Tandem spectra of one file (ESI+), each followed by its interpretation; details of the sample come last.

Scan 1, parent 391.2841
71.086, 7 [C5H11+]; 81.070, 15 [C6H9+]; 93.070, 8 [C7H9+]; 95.085, 13 [C7H11+];
105.070, 10 [C8H9+]; 107.085, 12 [C8H11+]; 109.101, 11 [C8H13+]; 119.086, 9 [C9H11+];
121.101, 11 [C9H13+]; 133.101, 14 [C10H13+]; 135.117, 12 [C10H15+]; 145.101, 13 [C11H13+];
147.117, 18 [C11H15+]; 149.023, 41 [C8H5O3+]; 149.133, 7 [C11H17+]; 159.117, 35 [C12H15+];
161.132, 20 [C12H17+]; 173.132, 12 [C13H17+]; 175.148, 8 [C13H19+]; 185.133, 8 [C14H17+];
199.148, 11 [C15H19+ (C9H20O4 lost)]; 213.164, 12 [C16H21+ (C8H18O4 lost)]; 319.241, 7 [C24H31+ (H8O4 lost)]; 337.252, 16 [C24H33O+ (3 H2O lost)];
355.263, 100 [C24H35O2+ (2 H2O lost)]; 356.266, 32; 373.273, 24 [C24H37O3+ (H2O lost)]; 374.277, 8
Annotation: [M+H]+ of C24H38O4; probably 12-Ketolithocholic acid, CC(CCC(=O)O)C1CCC2C3CCC4CC(O)CCC4(C)C3CC(=O)C12C or a near isomer. Estimated probability 0.71. It comes off at 237 s.
Ranked candidates for C24H38O4 [M+H]+: 0.27 12-Ketolithocholic acid, CC(CCC(=O)O)C1CCC2C3CCC4CC(O)CCC4(C)C3CC(=O)C12C; 0.12 3beta-Hydroxy-11-oxo-5beta-cholan-24-oic Acid, CC(CCC(=O)O)C1CCC2C3CCC4CC(O)CCC4(C)C3C(=O)CC12C; 0.06 3alpha,7beta-Dihydroxy-5beta-chol-22-en-24-oic Acid, CC(C=CC(=O)O)C1CCC2C3C(O)CC4CC(O)CCC4(C)C3CCC12C; 0.05 7beta-Hydroxy-12-oxo-5beta-cholan-24-oic Acid, CC(CCC(=O)O)C1CCC2C3C(O)CC4CCCCC4(C)C3CC(=O)C12C; 0.50 not listed

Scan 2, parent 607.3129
148.076, 25 [C9H10NO+]; 150.091, 5 [C9H12NO+]; 166.086, 100 [C9H12NO2+]; 167.090, 8;
168.102, 17 [C9H14NO2+]; 180.102, 8 [C10H14NO2+]; 273.159, 8 [C16H21N2O2+]; 291.170, 26 [C16H23N2O3+];
292.173, 4; 293.185, 9 [C16H25N2O3+]
Annotation: Best ion formula, uncertain: C33H43N4O7+. Estimated probability 0.88. It comes off at 238 s.

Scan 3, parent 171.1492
55.055, 10 [C4H7+ (C5H12N2O lost)]; 67.055, 6 [C5H7+ (C4H12N2O lost)]; 72.045, 64 [C3H6NO+ (C6H13N lost)]; 81.070, 4 [C6H9+ (C3H10N2O lost)];
83.086, 20 [C6H11+ (C3H8N2O lost)]; 86.097, 6 [C5H12N+ (C4H7NO lost)]; 89.071, 89 [C3H9N2O+ (C6H10 lost)]; 107.087, 5 [C8H11+ (CH8N2O lost)];
109.102, 6 [C8H13+ (CH6N2O lost)]; 117.071, 5; 122.021, 5; 126.093, 5;
131.086, 8; 145.103, 4; 148.977, 12; 150.014, 12;
171.149, 100 [C9H19N2O+ precursor]
Annotation: [M+H]+ of C9H18N2O; best candidate, uncertain: 3-Cyclohexyl-1,1-dimethylurea, CN(C)C(=O)NC1CCCCC1. Estimated probability 0.61. It comes off at 239 s.
Ranked candidates for C9H18N2O [M+H]+: 0.61 3-Cyclohexyl-1,1-dimethylurea, CN(C)C(=O)NC1CCCCC1; 0.39 not listed

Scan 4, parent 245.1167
93.070, 7 [C7H9+ (C8H8O3 lost)]; 107.049, 42 [C7H7O+ (C8H10O2 lost)]; 121.065, 80 [C8H9O+ (C7H8O2 lost)]; 122.068, 8;
137.060, 5 [C8H9O2+ (C7H8O lost)]; 139.075, 12 [C8H11O2+ (C7H6O lost)]; 151.075, 100 [C9H11O2+ (C6H6O lost)]; 152.079, 11;
224.124, 5; 245.117, 37 [C15H17O3+ precursor]
Annotation: [M+H]+ of C15H16O3; probably Batatasin IV, COc1cc(O)cc(CCc2ccccc2O)c1 or a near isomer. Estimated probability 0.85. It comes off at 240 s.
Ranked candidates for C15H16O3 [M+H]+: 0.42 Batatasin IV, COc1cc(O)cc(CCc2ccccc2O)c1; 0.23 COc1cc(O)cc(CCc2ccc(O)cc2)c1; 0.09 batatasin III, COc1cc(O)cc(CCc2cccc(O)c2)c1; 0.26 not listed

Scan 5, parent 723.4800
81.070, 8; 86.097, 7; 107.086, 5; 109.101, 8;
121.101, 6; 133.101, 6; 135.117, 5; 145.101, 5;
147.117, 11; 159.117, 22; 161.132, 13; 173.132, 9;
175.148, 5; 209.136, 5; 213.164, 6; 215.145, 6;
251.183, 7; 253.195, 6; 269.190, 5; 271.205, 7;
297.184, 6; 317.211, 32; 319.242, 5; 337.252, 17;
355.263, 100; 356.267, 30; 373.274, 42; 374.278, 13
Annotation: By mass alone: 173.132 C13H17+, 161.132 C12H17+, 159.117 C12H15+, 147.117 C11H15+, 145.101 C11H13+, 135.117 C10H15+, 133.101 C10H13+, 121.101 C9H13+, 109.101 C8H13+, 107.086 C8H11+, 86.097 C5H12N+, 81.070 C6H9+. No formula scored well. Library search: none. It comes off at 240 s.

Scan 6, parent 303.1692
124.076, 7 [C7H10NO+ (C10H13NO2 lost)]; 148.076, 7 [C9H10NO+ (C8H13NO2 lost)]; 166.086, 16 [C9H12NO2+ (C8H11NO lost)]; 180.102, 14 [C10H14NO2+ (C7H9NO lost)];
230.141, 5; 243.149, 93 [C15H19N2O+ (C2H4O2 lost)]; 244.152, 19; 285.159, 4 [C17H21N2O2+ (H2O lost)];
303.169, 100 [C17H23N2O3+ precursor]
Annotation: [M+H]+ of C17H22N2O3; a weak lead is CCC1=C(C)C(=O)NC1=Cc1[nH]c(C)c(CCC(=O)O)c1C or something close to it. Estimated probability 0.52. It comes off at 242 s.
Ranked candidates for C17H22N2O3 [M+H]+: 0.29 CCC1=C(C)C(=O)NC1=Cc1[nH]c(C)c(CCC(=O)O)c1C; 0.05 CCC1=C(CC)C(=Cc2[nH]cc(CCC(=O)O)c2C)NC1=O; 0.04 CCC1=C(C)C(=O)NC1=Cc1cc(C)c(CCCC(=O)O)[nH]1; 0.62 not listed

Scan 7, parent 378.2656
81.070, 7 [C6H9+]; 95.086, 8 [C7H11+]; 107.086, 5 [C8H11+]; 109.102, 5 [C8H13+];
126.024, 8; 145.103, 4; 157.103, 6; 195.117, 5 [C15H15+ (C7H21NO4 lost)];
211.152, 9; 251.179, 16 [C19H23+ (C3H13NO4 lost)]; 252.188, 4; 269.190, 30 [C19H25O+ (C3H11NO3 lost)];
270.193, 7; 297.152, 6; 297.184, 100 [C20H25O2+ (C2H11NO2 lost)]; 298.188, 23;
315.195, 76 [C20H27O3+ (C2H9NO lost)]; 316.198, 22; 341.254, 4; 360.262, 5
Annotation: Ion C22H36NO4+, likely [M+NH4]+ of C22H32O4; structure open. Estimated probability 0.88. It comes off at 242 s.

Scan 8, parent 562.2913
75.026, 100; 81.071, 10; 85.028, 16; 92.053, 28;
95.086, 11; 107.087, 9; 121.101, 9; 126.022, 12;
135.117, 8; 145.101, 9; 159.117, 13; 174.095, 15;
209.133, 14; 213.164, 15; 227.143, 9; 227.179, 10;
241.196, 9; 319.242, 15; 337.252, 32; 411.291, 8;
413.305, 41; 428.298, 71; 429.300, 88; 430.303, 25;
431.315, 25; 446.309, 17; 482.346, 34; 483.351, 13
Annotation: By mass alone: 159.117 C12H15+, 145.101 C11H13+, 135.117 C10H15+, 121.101 C9H13+, 107.087 C8H11+, 95.086 C7H11+, 85.028 C4H5O2+, 81.071 C6H9+. No formula scored well. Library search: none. It comes off at 243 s.

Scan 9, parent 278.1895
67.055, 17 [C5H7+]; 81.070, 29 [C6H9+ (C14H15N lost)]; 84.082, 6 [C5H10N+ (C15H14 lost)]; 91.054, 33 [C7H7+ (C13H17N lost)];
93.070, 9 [C7H9+ (C13H15N lost)]; 95.085, 24 [C7H11+ (C13H13N lost)]; 97.066, 6; 105.070, 31 [C8H9+ (C12H15N lost)];
107.086, 7 [C8H11+ (C12H13N lost)]; 109.065, 12; 109.101, 14 [C8H13+ (C12H11N lost)]; 117.070, 26 [C9H9+ (C11H15N lost)];
121.101, 19 [C9H13+ (C11H11N lost)]; 123.081, 21; 123.117, 8 [C9H15+ (C11H9N lost)]; 131.086, 7 [C10H11+ (C10H13N lost)];
137.133, 7 [C10H17+ (C10H7N lost)]; 149.024, 10; 155.086, 9 [C12H11+ (C8H13N lost)]; 165.091, 67;
173.133, 9 [C13H17+ (C7H7N lost)]; 191.085, 14 [C15H11+ (C5H13N lost)]; 213.164, 11 [C16H21+ (C4H3N lost)]; 231.174, 21;
232.181, 9; 233.132, 39 [C18H17+ (C2H7N lost)]; 234.136, 9; 278.189, 100 [C20H24N+ precursor]
Annotation: Ion formula C20H24N+; adduct and structure open. Estimated probability 0.95. It comes off at 243 s.

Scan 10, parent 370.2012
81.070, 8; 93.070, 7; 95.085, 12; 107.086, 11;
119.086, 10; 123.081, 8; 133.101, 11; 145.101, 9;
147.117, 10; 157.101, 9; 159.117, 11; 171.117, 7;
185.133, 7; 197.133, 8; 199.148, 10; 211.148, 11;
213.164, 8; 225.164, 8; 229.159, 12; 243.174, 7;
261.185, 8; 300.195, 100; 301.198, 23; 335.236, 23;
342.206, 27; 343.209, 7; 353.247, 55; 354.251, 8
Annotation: Losses from the precursor: CO to 342.206. By mass alone: 171.117 C13H15+, 159.117 C12H15+, 157.101 C12H13+, 147.117 C11H15+, 145.101 C11H13+, 133.101 C10H13+, 119.086 C9H11+, 107.086 C8H11+, 95.085 C7H11+, 93.070 C7H9+, 81.070 C6H9+. No formula scored well. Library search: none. It comes off at 245 s.

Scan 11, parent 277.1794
67.055, 5 [C5H7+]; 81.070, 11 [C6H9+ (C11H16O3 lost)]; 91.054, 18 [C7H7+ (C10H18O3 lost)]; 93.071, 7 [C7H9+ (C10H16O3 lost)];
95.086, 12 [C7H11+ (C10H14O3 lost)]; 97.065, 9 [C6H9O+ (C11H16O2 lost)]; 105.070, 17 [C8H9+ (C9H16O3 lost)]; 107.085, 6 [C8H11+ (C9H14O3 lost)];
109.065, 25 [C7H9O+ (C10H16O2 lost)]; 109.101, 7 [C8H13+ (C9H12O3 lost)]; 111.081, 6 [C7H11O+ (C10H14O2 lost)]; 117.070, 14 [C9H9+ (C8H16O3 lost)];
121.065, 5 [C8H9O+ (C9H16O2 lost)]; 121.101, 28 [C9H13+ (C8H12O3 lost)]; 123.081, 46 [C8H11O+ (C9H14O2 lost)]; 131.086, 7 [C10H11+ (C7H14O3 lost)];
135.117, 5 [C10H15+ (C7H10O3 lost)]; 139.112, 9 [C9H15O+ (C8H10O2 lost)]; 149.096, 7 [C10H13O+ (C7H12O2 lost)]; 165.091, 28 [C10H13O2+ (C7H12O lost)];
167.107, 7 [C10H15O2+ (C7H10O lost)]; 173.133, 12 [C13H17+ (C4H8O3 lost)]; 191.088, 6; 213.164, 24 [C16H21+ (CH2O2 + H2O lost)];
231.174, 62 [C16H23O+ (CH2O2 lost)]; 232.178, 12; 233.132, 22; 277.179, 100 [C17H25O3+ precursor]
Annotation: [M+H]+ of C17H24O3; best candidate, uncertain: 13-Keto-8(14)-Podocarpen-18-oic acid, CC1(C(=O)O)CCCC2(C)C3CCC(=O)C=C3CCC12. Estimated probability 0.61. It comes off at 245 s.
Ranked candidates for C17H24O3 [M+H]+: 0.61 13-Keto-8(14)-Podocarpen-18-oic acid, CC1(C(=O)O)CCCC2(C)C3CCC(=O)C=C3CCC12; 0.39 not listed

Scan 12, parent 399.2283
71.086, 5 [C5H11+]; 81.070, 7 [C6H9+]; 83.086, 7 [C6H11+]; 95.086, 5 [C7H11+];
101.060, 4 [C5H9O2+]; 107.049, 29 [C7H7O+]; 107.086, 7 [C8H11+]; 108.081, 16 [C7H10N+];
109.101, 7 [C8H13+]; 121.103, 4; 126.093, 7; 133.103, 4;
147.119, 5; 150.091, 17 [C9H12NO+]; 159.117, 4 [C12H15+]; 168.102, 100 [C9H14NO2+];
169.106, 12; 180.102, 6 [C10H14NO2+]; 214.123, 15 [C14H16NO+ (C9H15NO3 lost)]; 256.133, 5 [C16H18NO2+ (C7H13NO2 lost)];
274.143, 58 [C16H20NO3+ (C7H11NO lost)]; 275.150, 11 [C16H21NO3+•]; 275.180, 18 [C21H23+ (C2H8N2O4 lost)]; 293.185, 34 [C16H25N2O3+ (C7H6O lost)];
294.189, 7; 339.206, 7 [C21H27N2O2+ (C2H4O2 lost)]; 381.315, 7; 399.228, 15 [C23H31N2O4+ precursor]
Annotation: Ion C23H31N2O4+, likely [M+H]+ of C23H30N2O4; structure open. Estimated probability 0.81. It comes off at 246 s.

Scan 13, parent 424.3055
95.085, 5 [C7H11+]; 107.086, 5 [C8H11+]; 145.101, 6 [C11H13+]; 147.117, 6 [C11H15+];
157.101, 6 [C12H13+]; 159.117, 7 [C12H15+]; 197.133, 5 [C15H17+]; 199.148, 7 [C15H19+];
211.148, 6 [C16H19+]; 213.164, 11 [C16H21+]; 227.143, 7 [C16H19O+ (C8H23NO4 lost)]; 229.159, 7 [C16H21O+ (C8H21NO4 lost)];
231.174, 6 [C16H23O+ (C8H19NO4 lost)]; 245.153, 7; 307.241, 6 [C23H31+ (CH11NO5 lost)]; 317.226, 5;
325.252, 10 [C23H33O+ (CH9NO4 lost)]; 335.236, 20 [C24H31O+ (H11NO4 lost)]; 336.240, 7; 353.247, 69 [C24H33O2+ (H9NO3 lost)];
354.251, 21; 355.261, 6; 371.258, 100 [C24H35O3+ (2 H2O + NH3 lost)]; 372.261, 30;
373.268, 5; 389.269, 33 [C24H37O4+ (H2O + NH3 lost)]; 390.272, 11; 407.279, 13 [C24H39O5+ (NH3 lost)]
Annotation: [M+NH4]+ of C24H38O5; probably 3-alpha-7-beta-12-keto, CC(CCC(=O)O)C1CCC2C3C(O)CC4CC(O)CCC4(C)C3CC(=O)C12C or a near isomer. Estimated probability 0.84. It comes off at 247 s.
Ranked candidates for C24H38O5 [M+NH4]+: 0.46 3-alpha-7-beta-12-keto, CC(CCC(=O)O)C1CCC2C3C(O)CC4CC(O)CCC4(C)C3CC(=O)C12C; 0.05 CC(CCC(=O)O)C1CCC2C3C(=O)C(O)C4CC(O)CCC4(C)C3CCC12C; 0.04 3alpha,12beta-Dihydroxy-11-oxo-5beta-cholan-24-oic Acid, CC(CCC(=O)O)C1CCC2C3CCC4CC(O)CCC4(C)C3C(=O)C(O)C12C; 0.03 CC(CCC(=O)O)C1CCC2C3OC(=O)CC4CC(O)CCC4(C)C3CCC12C; 0.03 CC(CCC(=O)O)C1CC(=O)C2C3CCC4CC(O)CCC4(C)C3CC(O)C12C; 0.39 not listed

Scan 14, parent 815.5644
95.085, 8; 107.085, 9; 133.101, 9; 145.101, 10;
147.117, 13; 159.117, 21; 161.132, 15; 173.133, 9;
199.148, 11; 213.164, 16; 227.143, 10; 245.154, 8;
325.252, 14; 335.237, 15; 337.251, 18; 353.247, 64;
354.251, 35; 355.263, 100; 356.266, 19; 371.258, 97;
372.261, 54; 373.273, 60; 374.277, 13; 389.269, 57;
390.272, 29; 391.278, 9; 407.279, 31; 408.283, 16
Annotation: By mass alone: 173.133 C13H17+, 161.132 C12H17+, 159.117 C12H15+, 147.117 C11H15+, 145.101 C11H13+, 133.101 C10H13+, 107.085 C8H11+, 95.085 C7H11+. No formula scored well. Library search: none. It comes off at 247 s.

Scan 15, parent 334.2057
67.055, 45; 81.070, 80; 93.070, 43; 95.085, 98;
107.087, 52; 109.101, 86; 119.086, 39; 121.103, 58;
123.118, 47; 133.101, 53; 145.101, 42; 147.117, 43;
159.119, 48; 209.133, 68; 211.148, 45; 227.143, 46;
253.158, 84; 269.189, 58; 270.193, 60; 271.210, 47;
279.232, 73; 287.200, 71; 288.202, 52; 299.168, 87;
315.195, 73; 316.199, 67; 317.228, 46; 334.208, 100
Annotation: Losses from the precursor: H2O + NH3 to 299.168. By mass alone: 147.117 C11H15+, 145.101 C11H13+, 133.101 C10H13+, 119.086 C9H11+, 109.101 C8H13+, 95.085 C7H11+, 93.070 C7H9+, 81.070 C6H9+, 67.055 C5H7+. No formula scored well. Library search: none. It comes off at 247 s.

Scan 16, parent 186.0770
55.055, 7 [C4H7+ (C4H5NO4 lost)]; 55.935, 14; 70.066, 7 [C4H8N+ (C4H4O4 lost)]; 83.086, 18 [C6H11+ (C2HNO4 lost)];
84.044, 41 [C4H6NO+ (C4H6O3 lost)]; 85.029, 9 [C4H5O2+ (C4H7NO2 lost)]; 88.022, 67; 98.060, 13 [C5H8NO+ (C3H4O3 lost)];
105.936, 8; 109.102, 5; 123.081, 4; 123.947, 9;
124.041, 8; 126.055, 100 [C6H8NO2+ (C2H4O2 lost)]; 127.060, 8; 128.952, 7;
131.087, 6; 140.073, 7; 144.066, 23 [C6H10NO3+ (C2H2O lost)]; 145.103, 6;
146.963, 7; 163.940, 13; 168.068, 10; 181.954, 7;
186.076, 14 [C8H12NO4+ precursor]
Annotation: Best ion formula, uncertain: C8H12NO4+. Estimated probability 0.78. It comes off at 247 s.

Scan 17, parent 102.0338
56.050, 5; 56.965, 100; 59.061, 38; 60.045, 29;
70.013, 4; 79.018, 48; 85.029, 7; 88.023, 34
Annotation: By mass alone: 85.029 C4H5O2+. No formula scored well. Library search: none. It comes off at 248 s.

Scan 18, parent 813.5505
107.085, 5 [C8H11+]; 133.101, 6 [C10H13+]; 145.101, 6 [C11H13+]; 147.117, 8 [C11H15+];
159.117, 12 [C12H15+]; 161.132, 7 [C12H17+]; 199.148, 7 [C15H19+]; 211.148, 5 [C16H19+];
213.164, 10 [C16H21+]; 225.164, 5 [C17H21+]; 227.143, 7 [C16H19O+]; 229.158, 7 [C16H21O+];
231.174, 6 [C16H23O+]; 243.174, 5 [C17H23O+]; 245.153, 6 [C16H21O2+]; 261.185, 6 [C17H25O2+];
325.252, 10 [C23H33O+]; 335.236, 14 [C24H31O+]; 337.252, 5 [C24H33O+]; 353.247, 57 [C24H33O2+];
354.251, 10; 355.263, 28 [C24H35O2+]; 371.258, 100 [C24H35O3+]; 372.261, 18;
373.273, 16 [C24H37O3+]; 389.268, 43 [C24H37O4+]; 390.272, 8; 407.279, 19 [C24H39O5+]
Annotation: Ion formula C48H77O10+; adduct and structure open. This scan alone may not settle the call. Estimated probability 0.90. It comes off at 248 s.

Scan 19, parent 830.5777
213.164, 6 [C16H21+]; 227.143, 4 [C16H19O+]; 231.174, 6 [C16H23O+]; 245.153, 5 [C16H21O2+];
307.241, 5 [C23H31+]; 325.252, 11 [C23H33O+]; 335.236, 12 [C24H31O+]; 353.247, 60 [C24H33O2+];
354.251, 14; 371.258, 100 [C24H35O3+]; 372.261, 25; 373.269, 4;
389.268, 74 [C24H37O4+]; 390.272, 17; 407.279, 90 [C24H39O5+]; 408.282, 23;
424.305, 6 [C24H42NO5+]
Annotation: [2M+NH4]+ of C24H38O5; probably 3-Dehydrocholic acid, CC(CCC(=O)O)C1CCC2C3C(O)CC4CC(=O)CCC4(C)C3CC(O)C12C or a near isomer. This ion alone may not settle the call. Estimated probability 0.77. It comes off at 248 s.

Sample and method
Species: Mus musculus
Acquired on: Q-Exactive
Preparation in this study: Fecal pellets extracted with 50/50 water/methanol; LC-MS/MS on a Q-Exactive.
Run details: genotype: LDLR knockout; extract: 50/50 water/methanol; medium: high-fat diet; setting: On counter; cage: 3; latitude and longitude as deposited: 32.84 N, 117.26 W; treatment: room air control; time: collection 16; material: feces; dose: 8 weeks
Project: Mouse Fecal Metabolites
